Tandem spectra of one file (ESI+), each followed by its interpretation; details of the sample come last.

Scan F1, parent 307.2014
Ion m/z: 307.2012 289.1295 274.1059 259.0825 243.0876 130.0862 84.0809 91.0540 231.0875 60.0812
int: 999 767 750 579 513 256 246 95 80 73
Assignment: Best ion formula, uncertain: C17H27N2O3+. A better scan would help confirm this. Much of the strong signal is not assigned to this ion. Retention time: 1.2 min.

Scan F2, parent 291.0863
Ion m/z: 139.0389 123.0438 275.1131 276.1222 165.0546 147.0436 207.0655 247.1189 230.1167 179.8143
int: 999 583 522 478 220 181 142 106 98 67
annotation: [C7H7O3+] [C7H7O2+] - - [C9H9O3+] [C9H7O2+] [C11H11O4+] - - -
Assignment: Likely epicatechin, Oc1cc(O)c2c(c1)OC(c1ccc(O)c(O)c1)C(O)C2 (C15H14O6, [M+H]+). Class: Flavonoids. Retention time: 1.2 min.
Chance of each structure for C15H14O6 [M+H]+: 0.79 epicatechin, Oc1cc(O)c2c(c1)OC(c1ccc(O)c(O)c1)C(O)C2; 0.21 other

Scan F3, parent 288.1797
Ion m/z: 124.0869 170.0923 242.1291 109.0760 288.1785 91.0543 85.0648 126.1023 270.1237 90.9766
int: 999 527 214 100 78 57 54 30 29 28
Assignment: Best ion formula, uncertain: C14H26NO5+. A better scan would help confirm this. Retention time: 1.4 min.

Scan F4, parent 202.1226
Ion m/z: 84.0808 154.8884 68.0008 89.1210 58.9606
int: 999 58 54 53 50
annotation: [C5H10N+] - - - -
Assignment: C13H16NO+; most likely C13H15NO as [M+H]+. No structure assigned. Retention time: 1.4 min.

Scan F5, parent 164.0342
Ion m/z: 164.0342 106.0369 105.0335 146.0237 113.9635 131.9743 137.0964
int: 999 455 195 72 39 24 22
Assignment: C8H6NO3+; most likely C8H5NO3 as [M+H]+. No structure assigned. Retention time: 1.5 min.

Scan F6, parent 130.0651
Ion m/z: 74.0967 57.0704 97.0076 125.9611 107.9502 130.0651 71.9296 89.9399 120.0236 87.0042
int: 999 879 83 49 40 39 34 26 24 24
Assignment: Best ion formula, uncertain: C9H8N+. A better scan would help confirm this. Retention time: 1.5 min.

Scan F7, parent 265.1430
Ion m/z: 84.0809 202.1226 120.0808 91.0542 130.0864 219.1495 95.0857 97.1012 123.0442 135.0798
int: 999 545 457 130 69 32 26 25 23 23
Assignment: By mass alone: 130.0864 C6H12NO2+, 120.0808 C8H10N+, 91.0542 C7H7+, 84.0809 C5H10N+. No confident formula. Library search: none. Retention time: 1.5 min.

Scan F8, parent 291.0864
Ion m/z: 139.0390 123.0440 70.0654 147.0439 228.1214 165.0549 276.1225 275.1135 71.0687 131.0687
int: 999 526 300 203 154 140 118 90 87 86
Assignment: By mass alone: 139.0390 C7H7O3+, 123.0440 C7H7O2+, 70.0654 C4H8N+. No confident formula. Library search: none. Retention time: 1.6 min.

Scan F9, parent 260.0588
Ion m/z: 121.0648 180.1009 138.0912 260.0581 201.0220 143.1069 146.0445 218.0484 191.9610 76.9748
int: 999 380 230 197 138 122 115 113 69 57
annotation: [C8H9O+] [C10H14NO2+ (piece *Oc1ccc(CCNC(C)=O)cc1)] [C8H12NO+] [C10H14NO5S+ precursor] [C8H9O4S+ (piece *CCc1ccc(OS(=O)(=O)O)cc1)] - [C5H8NO4+] [C8H12NO4S+] - -
Assignment: Likely [4-(2-acetamidoethyl)phenyl] hydrogen sulfate, CC(=O)NCCc1ccc(OS(=O)(=O)O)cc1 (C10H13NO5S, [M+H]+). Class: Organic sulfuric acids and derivatives. Retention time: 1.9 min.
Chance of each structure for C10H13NO5S [M+H]+: 0.73 [4-(2-acetamidoethyl)phenyl] hydrogen sulfate, CC(=O)NCCc1ccc(OS(=O)(=O)O)cc1; 0.27 other

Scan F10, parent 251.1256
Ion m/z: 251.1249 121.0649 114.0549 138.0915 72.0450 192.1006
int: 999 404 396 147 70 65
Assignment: By mass alone: 114.0549 C5H8NO2+. No confident formula. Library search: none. Retention time: 1.9 min.

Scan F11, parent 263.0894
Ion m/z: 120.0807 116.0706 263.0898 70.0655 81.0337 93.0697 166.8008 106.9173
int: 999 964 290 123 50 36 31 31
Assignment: By mass alone: 120.0807 C8H10N+, 116.0706 C5H10NO2+, 70.0655 C4H8N+. No confident formula. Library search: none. Retention time: 1.9 min.

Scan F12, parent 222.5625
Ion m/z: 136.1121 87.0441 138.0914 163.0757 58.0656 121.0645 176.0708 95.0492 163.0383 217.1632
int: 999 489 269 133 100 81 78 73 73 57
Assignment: No confident formula. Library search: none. Retention time: 2.0 min.

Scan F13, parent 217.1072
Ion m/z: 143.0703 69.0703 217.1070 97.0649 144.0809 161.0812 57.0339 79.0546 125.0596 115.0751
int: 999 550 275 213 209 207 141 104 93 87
annotation: [C7H11O3+] [C5H9+] [C10H17O5+ precursor] [C6H9O+] - [C7H13O4+] [C3H5O+] [C6H7+] [C7H9O2+] [C6H11O2+]
Assignment: C10H17O5+; most likely C10H16O5 as [M+H]+. No structure assigned. Retention time: 2.0 min.

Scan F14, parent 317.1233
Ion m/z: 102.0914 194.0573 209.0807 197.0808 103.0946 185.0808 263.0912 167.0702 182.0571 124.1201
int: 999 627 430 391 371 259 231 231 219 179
annotation: - [C10H10O4+•] [C11H13O4+] [C10H13O4+] - [C9H13O4+] [C14H15O5+] [C9H11O3+] [C9H10O4+•] -
Assignment: C14H21O8+; most likely C14H20O8 as [M+H]+. No structure assigned. Retention time: 2.1 min.

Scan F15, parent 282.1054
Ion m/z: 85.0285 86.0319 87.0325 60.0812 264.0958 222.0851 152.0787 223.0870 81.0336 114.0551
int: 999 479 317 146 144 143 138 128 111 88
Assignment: Best ion formula, uncertain: C14H17O6+. What was isolated is the M+1 isotope of that ion. Retention time: 2.2 min.

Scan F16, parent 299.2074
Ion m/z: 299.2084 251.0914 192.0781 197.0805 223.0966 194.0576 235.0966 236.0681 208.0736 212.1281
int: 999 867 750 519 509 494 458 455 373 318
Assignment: No confident formula. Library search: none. Retention time: 2.2 min.

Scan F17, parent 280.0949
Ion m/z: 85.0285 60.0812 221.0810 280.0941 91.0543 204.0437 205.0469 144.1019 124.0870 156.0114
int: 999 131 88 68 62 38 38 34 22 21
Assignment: By mass alone: 91.0543 C7H7+, 85.0285 C4H5O2+, 60.0812 C3H10N+. Tentative formulas, best first: C10H19NO6P+, score 0.11. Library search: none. Retention time: 2.4 min.

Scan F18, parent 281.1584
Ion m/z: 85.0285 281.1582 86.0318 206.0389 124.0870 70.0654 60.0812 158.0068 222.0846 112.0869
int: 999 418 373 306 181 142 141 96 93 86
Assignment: By mass alone: 124.0870 C6H10N3+, 112.0869 C5H10N3+, 85.0285 C4H5O2+, 70.0654 C4H8N+, 60.0812 C3H10N+. No confident formula. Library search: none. Retention time: 2.4 min.

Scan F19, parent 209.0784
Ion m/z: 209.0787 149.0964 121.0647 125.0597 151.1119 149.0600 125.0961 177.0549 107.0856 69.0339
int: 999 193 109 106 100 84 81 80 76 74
annotation: [C9H14NaO4+ precursor] - [C8H9O+] [C7H9O2+] - [C9H9O2+] [C8H13O+] - [C8H11+] [C4H5O+]
Assignment: C9H14NaO4+; most likely C9H14O4 as [M+Na]+. No structure assigned. This ion alone may not settle the call. Retention time: 2.4 min.

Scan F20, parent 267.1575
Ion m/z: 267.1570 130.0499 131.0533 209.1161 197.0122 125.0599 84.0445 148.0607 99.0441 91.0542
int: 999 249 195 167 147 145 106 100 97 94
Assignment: By mass alone: 125.0599 C7H9O2+, 99.0441 C5H7O2+, 91.0542 C7H7+. No confident formula. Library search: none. Retention time: 2.5 min.

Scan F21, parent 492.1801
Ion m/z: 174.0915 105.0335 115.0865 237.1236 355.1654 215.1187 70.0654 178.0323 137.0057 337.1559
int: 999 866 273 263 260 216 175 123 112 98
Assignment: By mass alone: 115.0865 C5H11N2O+, 70.0654 C4H8N+. No confident formula. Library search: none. Retention time: 2.5 min.

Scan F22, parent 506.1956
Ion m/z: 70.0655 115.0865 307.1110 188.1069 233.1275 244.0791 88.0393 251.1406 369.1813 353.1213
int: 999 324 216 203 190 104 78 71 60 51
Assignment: By mass alone: 115.0865 C5H11N2O+, 88.0393 C3H6NO2+, 70.0655 C4H8N+. No confident formula. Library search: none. Retention time: 2.5 min.

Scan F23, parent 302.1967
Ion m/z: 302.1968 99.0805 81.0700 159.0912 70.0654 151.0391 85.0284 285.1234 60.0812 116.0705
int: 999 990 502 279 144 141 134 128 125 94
annotation: [C15H28NO5+ precursor] [C6H11O+] [C6H9+] - [C4H8N+] [C8H7O3+] [C4H5O2+] - [C3H10N+] [C5H10NO2+]
Assignment: C15H28NO5+; most likely C15H27NO5 as [M+H]+. No structure assigned. Retention time: 2.5 min.
Chance of each structure for C15H27NO5 [M+H]+: 0.12 CC1CCCC(CC(=O)OC(CC(=O)[O-])C[N+](C)(C)C)O1 (in silico); 0.03 CCC1CCC(CC(=O)OC(CC(=O)[O-])C[N+](C)(C)C)O1 (in silico); 0.85 other

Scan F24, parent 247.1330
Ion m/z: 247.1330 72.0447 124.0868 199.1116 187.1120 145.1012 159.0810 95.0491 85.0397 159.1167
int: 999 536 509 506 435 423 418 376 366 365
annotation: [C15H19O3+ precursor] - - [C14H15O+] [C13H15O+] [C11H13+] [C11H11O+] [C6H7O+] - [C12H15+]
Assignment: The ion is C15H19O3+. Retention time: 2.6 min.

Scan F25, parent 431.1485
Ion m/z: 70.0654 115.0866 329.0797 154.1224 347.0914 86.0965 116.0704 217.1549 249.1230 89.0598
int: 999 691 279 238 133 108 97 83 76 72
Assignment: Tentative formulas, best first: C18H27N2O8S+, score 0.59. If C18H27N2O8S+: peaks explained: 347.0914 C13H19N2O7S+, 329.0797 C13H17N2O6S+, 249.1230 C13H17N2O3+, 217.1549 C10H21N2O3+, 154.1224 C9H16NO+, 116.0704 C5H10NO2+, 115.0866 C5H11N2O+, 89.0598 C4H9O2+, 86.0965 C5H12N+, 70.0654 C4H8N+. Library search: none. Retention time: 2.6 min.

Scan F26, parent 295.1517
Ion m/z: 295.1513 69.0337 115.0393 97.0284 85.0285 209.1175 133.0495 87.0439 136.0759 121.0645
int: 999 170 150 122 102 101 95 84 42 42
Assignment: By mass alone: 136.0759 C8H10NO+, 133.0495 C5H9O4+, 115.0393 C5H7O3+, 97.0284 C5H5O2+, 87.0439 C4H7O2+, 85.0285 C4H5O2+, 69.0337 C4H5O+. No confident formula. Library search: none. Retention time: 2.6 min.

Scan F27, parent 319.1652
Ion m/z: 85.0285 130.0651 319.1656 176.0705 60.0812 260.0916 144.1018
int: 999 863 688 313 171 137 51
annotation: [C4H5O2+] [C9H8N+] [C17H23N2O4+ precursor] [C10H10NO2+] [C3H10N+] [C14H14NO4+] [C7H14NO2+]
Assignment: [M+H]+ of C17H22N2O4; best candidate, uncertain: C[N+](C)(C)CC(CC(=O)[O-])OC(=O)Cc1c[nH]c2ccccc12. Class: Indoles and derivatives. Retention time: 2.7 min.
Chance of each structure for C17H22N2O4 [M+H]+: 0.62 C[N+](C)(C)CC(CC(=O)[O-])OC(=O)Cc1c[nH]c2ccccc12; 0.38 other

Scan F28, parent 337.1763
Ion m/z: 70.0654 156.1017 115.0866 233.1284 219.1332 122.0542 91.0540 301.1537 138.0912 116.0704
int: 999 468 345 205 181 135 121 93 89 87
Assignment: By mass alone: 156.1017 C8H14NO2+, 138.0912 C8H12NO+, 116.0704 C5H10NO2+, 115.0866 C5H11N2O+, 91.0540 C7H7+, 70.0654 C4H8N+. Tentative formulas, best first: C17H25N2O5+, score 0.18. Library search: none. Retention time: 2.7 min.

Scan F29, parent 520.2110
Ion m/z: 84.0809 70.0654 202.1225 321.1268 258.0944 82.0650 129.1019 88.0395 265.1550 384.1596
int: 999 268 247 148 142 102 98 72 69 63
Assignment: By mass alone: 129.1019 C6H13N2O+, 88.0395 C3H6NO2+, 84.0809 C5H10N+, 82.0650 C5H8N+, 70.0654 C4H8N+. Tentative formulas, best first: C25H34N3O7S+, score 0.41. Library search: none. Retention time: 2.7 min.

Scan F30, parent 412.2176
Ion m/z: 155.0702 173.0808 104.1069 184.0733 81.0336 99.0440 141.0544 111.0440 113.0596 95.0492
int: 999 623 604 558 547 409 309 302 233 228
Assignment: Tentative formulas, best first: C17H34NO10+, score 0.89. If C17H34NO10+: assigned ions: 173.0808 C8H13O4+, 155.0702 C8H11O3+, 141.0544 C7H9O3+, 113.0596 C6H9O2+, 111.0440 C6H7O2+, 99.0440 C5H7O2+, 95.0492 C6H7O+, 81.0336 C5H5O+. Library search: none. Retention time: 2.7 min.

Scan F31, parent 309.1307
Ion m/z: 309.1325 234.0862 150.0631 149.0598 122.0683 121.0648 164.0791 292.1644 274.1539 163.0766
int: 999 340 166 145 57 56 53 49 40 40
annotation: [C14H22NaO6+ precursor] [C11H15NaO4+•] - [C9H9O2+] - [C8H9O+] - - - -
Assignment: C14H22NaO6+; most likely C14H22O6 as [M+Na]+. No structure assigned. A better scan would help confirm this. Retention time: 2.7 min.
Chance of each structure for C14H22O6 [M+Na]+: 0.45 COc1cc(CCCO)cc(OC)c1OC(CO)CO; 0.55 other

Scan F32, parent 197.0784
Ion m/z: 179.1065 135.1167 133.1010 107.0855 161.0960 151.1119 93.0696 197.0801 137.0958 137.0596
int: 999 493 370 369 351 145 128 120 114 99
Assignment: Best ion formula, uncertain: C8H14NaO4+. Much of the strong signal is not assigned to this ion. Retention time: 2.7 min.

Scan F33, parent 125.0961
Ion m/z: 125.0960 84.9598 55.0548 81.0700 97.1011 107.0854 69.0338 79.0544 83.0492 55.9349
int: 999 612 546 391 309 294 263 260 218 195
annotation: [C8H13O+ precursor] - [C4H7+] [C6H9+] [C7H13+] [C8H11+] [C4H5O+] [C6H7+] [C5H7O+] -
Assignment: C8H13O+; most likely C8H12O as [M+H]+. No structure assigned. Retention time: 2.8 min.

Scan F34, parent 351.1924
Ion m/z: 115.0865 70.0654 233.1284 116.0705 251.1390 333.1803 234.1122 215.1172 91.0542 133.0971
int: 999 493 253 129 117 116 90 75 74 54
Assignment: Tentative formulas, best first: C18H27N2O5+, score 0.67. Top candidate: [M+H]+ of C18H26N2O5. If C18H27N2O5+: assigned ions: 333.1803 C18H25N2O4+, 251.1390 C13H19N2O3+, 234.1122 C13H16NO3+, 233.1284 C13H17N2O2+, 215.1172 C13H15N2O+, 133.0971 C5H13N2O2+, 116.0705 C5H10NO2+, 115.0865 C5H11N2O+, 91.0542 C7H7+, 70.0654 C4H8N+. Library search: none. Retention time: 2.9 min.

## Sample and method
Source given for the study: environmental samples
Acquired on: Q Exactive
Study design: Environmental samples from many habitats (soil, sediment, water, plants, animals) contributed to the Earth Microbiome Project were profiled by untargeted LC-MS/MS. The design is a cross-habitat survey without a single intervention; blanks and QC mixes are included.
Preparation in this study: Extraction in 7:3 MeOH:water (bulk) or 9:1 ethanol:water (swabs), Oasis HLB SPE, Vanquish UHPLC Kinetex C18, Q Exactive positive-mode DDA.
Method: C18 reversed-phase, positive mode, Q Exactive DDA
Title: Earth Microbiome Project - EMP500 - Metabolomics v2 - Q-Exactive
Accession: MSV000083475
